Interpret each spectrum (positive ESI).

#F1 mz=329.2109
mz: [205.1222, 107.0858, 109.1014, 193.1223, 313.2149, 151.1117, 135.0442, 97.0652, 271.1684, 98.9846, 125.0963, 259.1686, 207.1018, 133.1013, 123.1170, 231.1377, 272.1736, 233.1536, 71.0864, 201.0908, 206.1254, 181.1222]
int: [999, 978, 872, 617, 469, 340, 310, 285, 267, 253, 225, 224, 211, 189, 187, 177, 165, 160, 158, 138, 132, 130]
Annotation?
C21H29O3+; most likely C21H28O3 as [M+H]+. No structure assigned. Estimated probability 0.75. RT 3.0 min.
Peak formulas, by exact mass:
71.0864 C5H11+
97.0652 C6H9O+
107.0858 C8H11+
109.1014 C8H13+
123.1170 C9H15+
125.0963 C8H13O+
133.1013 C10H13+
135.0442 C8H7O2+
151.1117 C10H15O+
181.1222 C11H17O2+
193.1223 C12H17O2+
201.0908 C13H13O2+
205.1222 C13H17O2+
207.1018 C12H15O3+
231.1377 C15H19O2+ (loss of C6H10O)
233.1536 C15H21O2+ (loss of C6H8O)
259.1686 C17H23O2+ (loss of C4H6O)
271.1684 C18H23O2+ (loss of C3H6O)

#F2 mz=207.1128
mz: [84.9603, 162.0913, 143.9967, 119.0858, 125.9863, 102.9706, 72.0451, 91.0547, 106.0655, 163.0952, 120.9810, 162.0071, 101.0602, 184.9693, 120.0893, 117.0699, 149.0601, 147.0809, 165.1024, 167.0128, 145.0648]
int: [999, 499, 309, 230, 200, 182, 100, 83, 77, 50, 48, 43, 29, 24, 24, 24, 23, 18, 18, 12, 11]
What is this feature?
Composition C11H15N2O2+; not identified further. Some main peaks are unassigned, so the spectrum may be mixed. RT 3.0 min.

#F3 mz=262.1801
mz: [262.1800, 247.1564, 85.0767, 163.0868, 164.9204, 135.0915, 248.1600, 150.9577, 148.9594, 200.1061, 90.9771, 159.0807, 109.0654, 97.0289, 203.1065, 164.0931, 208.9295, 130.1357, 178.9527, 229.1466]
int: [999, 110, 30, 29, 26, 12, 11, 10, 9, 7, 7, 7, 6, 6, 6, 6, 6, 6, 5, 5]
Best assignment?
Best ion formula, uncertain: C16H24NO2+. Estimated probability 0.56. RT 3.1 min.
Peak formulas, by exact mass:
97.0289 C5H5O2+
109.0654 C7H9O+
159.0807 C11H11O+
200.1061 C13H14NO+ (loss of C3H10O)
203.1065 C13H15O2+ (loss of C3H9N)
247.1564 C15H21NO2+•
262.1800 C16H24NO2+ precursor

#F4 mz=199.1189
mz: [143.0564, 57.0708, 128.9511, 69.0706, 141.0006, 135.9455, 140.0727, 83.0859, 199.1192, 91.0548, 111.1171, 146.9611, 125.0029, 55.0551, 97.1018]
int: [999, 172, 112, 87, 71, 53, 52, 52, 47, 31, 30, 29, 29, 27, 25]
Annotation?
Best ion formula, uncertain: C8H15N4O2+. The call may need more than this one scan. Estimated probability 0.81. RT 3.1 min.
Peak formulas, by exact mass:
57.0708 C4H9+
69.0706 C5H9+
83.0859 C6H11+
143.0564 C4H7N4O2+ (loss of C4H8)
199.1192 C8H15N4O2+ precursor

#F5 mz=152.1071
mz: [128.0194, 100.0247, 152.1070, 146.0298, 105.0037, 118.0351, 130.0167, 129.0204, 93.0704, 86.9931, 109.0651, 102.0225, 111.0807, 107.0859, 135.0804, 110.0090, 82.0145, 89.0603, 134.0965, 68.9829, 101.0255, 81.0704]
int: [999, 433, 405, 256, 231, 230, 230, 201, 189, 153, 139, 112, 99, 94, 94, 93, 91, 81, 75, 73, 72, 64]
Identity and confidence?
Best ion formula, uncertain: C9H14NO+. Another ion of the same compound would help confirm this. Some main peaks are unassigned, so the spectrum may be mixed. RT 3.1 min.

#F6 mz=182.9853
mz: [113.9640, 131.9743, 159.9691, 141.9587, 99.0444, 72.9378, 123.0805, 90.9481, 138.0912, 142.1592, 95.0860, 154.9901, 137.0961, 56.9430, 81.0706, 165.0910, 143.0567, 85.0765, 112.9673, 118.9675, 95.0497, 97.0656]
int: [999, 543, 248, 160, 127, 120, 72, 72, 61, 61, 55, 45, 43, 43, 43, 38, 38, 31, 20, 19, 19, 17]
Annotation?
Reads as inorganic or metal-containing ion. Estimated probability 0.80. RT 3.1 min.

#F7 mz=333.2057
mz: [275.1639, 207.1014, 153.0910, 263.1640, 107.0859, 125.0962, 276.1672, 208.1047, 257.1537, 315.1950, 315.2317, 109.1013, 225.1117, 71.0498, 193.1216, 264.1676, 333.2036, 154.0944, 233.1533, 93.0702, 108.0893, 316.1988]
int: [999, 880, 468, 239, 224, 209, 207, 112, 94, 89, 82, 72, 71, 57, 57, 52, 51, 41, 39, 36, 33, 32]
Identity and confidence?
Tentatively Cannabichromanon, CCCCCc1cc(O)c2c(c1)OC(C)(C)C(CCC(C)=O)C2=O or a related isomer (C20H28O4, [M+H]+). Class: Benzopyrans. Estimated probability 0.52. RT 3.2 min.
Chance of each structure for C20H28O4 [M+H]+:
Cannabichromanon, CCCCCc1cc(O)c2c(c1)OC(C)(C)C(CCC(C)=O)C2=O: 0.47
not listed: 0.53
Peak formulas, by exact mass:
71.0498 C4H7O+
107.0859 C8H11+
109.1013 C8H13+
125.0962 C8H13O+
153.0910 C9H13O2+
193.1216 C12H17O2+
207.1014 C12H15O3+
225.1117 C12H17O4+
257.1537 C17H21O2+ (loss of C3H8O2)
263.1640 C16H23O3+ (loss of C4H6O)
275.1639 C17H23O3+ (loss of C3H6O)
315.1950 C20H27O3+ (loss of H2O)
333.2036 C20H29O4+ precursor

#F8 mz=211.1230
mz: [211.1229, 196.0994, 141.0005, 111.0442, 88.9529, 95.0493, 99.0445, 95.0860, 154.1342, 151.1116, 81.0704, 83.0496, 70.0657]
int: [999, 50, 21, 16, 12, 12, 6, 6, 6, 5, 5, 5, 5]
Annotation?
Small ions: 95.0860 C7H11+. RT 3.2 min.

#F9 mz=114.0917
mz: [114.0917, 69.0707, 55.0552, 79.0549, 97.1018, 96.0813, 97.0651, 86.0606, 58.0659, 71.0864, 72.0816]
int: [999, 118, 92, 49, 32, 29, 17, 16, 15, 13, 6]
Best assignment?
[M+H]+ of C6H11NO; best candidate, uncertain: Caprolactam, OC1=NCCCCC1. A better scan would help confirm this. Estimated probability 0.65. RT 3.3 min.
Chance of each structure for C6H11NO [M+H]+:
Caprolactam, OC1=NCCCCC1: 0.65
not listed: 0.35
Peak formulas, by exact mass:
55.0552 C4H7+ (loss of C2H5NO)
58.0659 C3H8N+ (loss of C3H4O)
69.0707 C5H9+ (loss of CH3NO)
71.0864 C5H11+ (loss of HNCO)
72.0816 C4H10N+ (loss of C2H2O)
79.0549 C6H7+ (loss of H2O + NH3)
86.0606 C4H8NO+ (loss of C2H4)
96.0813 C6H10N+ (loss of H2O)
97.0651 C6H9O+ (loss of NH3)
114.0917 C6H12NO+ precursor

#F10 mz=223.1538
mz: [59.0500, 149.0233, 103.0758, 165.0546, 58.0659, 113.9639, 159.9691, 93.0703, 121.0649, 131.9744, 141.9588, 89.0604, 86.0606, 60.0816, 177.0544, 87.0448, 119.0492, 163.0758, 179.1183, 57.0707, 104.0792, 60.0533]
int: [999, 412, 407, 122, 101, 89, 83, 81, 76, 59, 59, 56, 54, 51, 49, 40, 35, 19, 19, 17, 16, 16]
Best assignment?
Tentatively Tetraglyme, COCCOCCOCCOCCOC or a related isomer (C10H22O5, [M+H]+). Class: Organooxygen compounds. Estimated probability 0.62. RT 3.3 min.
Chance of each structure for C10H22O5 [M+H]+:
Tetraglyme, COCCOCCOCCOCCOC: 0.49
not listed: 0.51
Peak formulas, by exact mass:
59.0500 C3H7O+
87.0448 C4H7O2+
89.0604 C4H9O2+
93.0703 C7H9+
103.0758 C5H11O2+
121.0649 C8H9O+

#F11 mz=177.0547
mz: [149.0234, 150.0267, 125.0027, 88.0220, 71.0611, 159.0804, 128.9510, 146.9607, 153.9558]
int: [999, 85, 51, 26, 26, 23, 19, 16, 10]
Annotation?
Composition C10H9O3+; not identified further. A better scan would help confirm this. Estimated probability 0.98. RT 3.3 min.
Chance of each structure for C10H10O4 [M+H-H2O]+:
Monoethyl phthalate, CCOC(=O)c1ccccc1C(=O)O: 0.32
not listed: 0.68
Peak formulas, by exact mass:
149.0234 C8H5O3+ (loss of C2H4)

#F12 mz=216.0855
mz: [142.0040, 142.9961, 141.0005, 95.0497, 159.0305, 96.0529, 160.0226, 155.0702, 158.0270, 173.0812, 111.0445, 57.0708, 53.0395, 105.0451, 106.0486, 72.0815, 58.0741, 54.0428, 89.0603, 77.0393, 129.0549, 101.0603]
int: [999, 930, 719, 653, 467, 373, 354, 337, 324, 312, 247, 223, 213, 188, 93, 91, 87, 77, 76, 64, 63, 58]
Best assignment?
Neutral losses: C4H8 to 160.0226. Small ions: 173.0812 C8H13O4+, 155.0702 C8H11O3+, 129.0549 C6H9O3+, 111.0445 C6H7O2+, 105.0451 C6H5N2+. RT 3.3 min.

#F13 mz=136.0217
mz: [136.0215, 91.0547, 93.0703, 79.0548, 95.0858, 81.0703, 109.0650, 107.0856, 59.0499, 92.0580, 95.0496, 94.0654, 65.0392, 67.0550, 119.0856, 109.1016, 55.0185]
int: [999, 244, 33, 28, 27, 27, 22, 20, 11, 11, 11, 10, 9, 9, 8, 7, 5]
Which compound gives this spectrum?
Best ion formula, uncertain: C7H6NS+. RT 3.3 min.

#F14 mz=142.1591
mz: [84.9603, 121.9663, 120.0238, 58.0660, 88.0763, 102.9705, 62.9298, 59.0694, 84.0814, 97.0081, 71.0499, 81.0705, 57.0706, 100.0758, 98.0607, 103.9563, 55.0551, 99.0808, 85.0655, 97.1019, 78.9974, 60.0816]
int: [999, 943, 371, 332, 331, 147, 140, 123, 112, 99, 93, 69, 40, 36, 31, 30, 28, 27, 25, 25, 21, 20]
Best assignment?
Composition C9H20N+; not identified further. A better scan would help confirm this. Some main peaks are unassigned, so the spectrum may be mixed. RT 3.4 min.

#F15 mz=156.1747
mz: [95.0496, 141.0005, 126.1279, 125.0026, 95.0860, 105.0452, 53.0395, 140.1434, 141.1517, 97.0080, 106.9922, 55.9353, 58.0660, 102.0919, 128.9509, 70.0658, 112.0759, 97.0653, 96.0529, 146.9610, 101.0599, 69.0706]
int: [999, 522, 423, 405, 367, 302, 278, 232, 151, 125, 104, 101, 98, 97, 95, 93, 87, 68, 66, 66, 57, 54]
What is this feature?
Best ion formula, uncertain: C10H22N+. Some main peaks are unassigned, so the spectrum may be mixed. RT 3.4 min.

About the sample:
Source given for the study: Water
This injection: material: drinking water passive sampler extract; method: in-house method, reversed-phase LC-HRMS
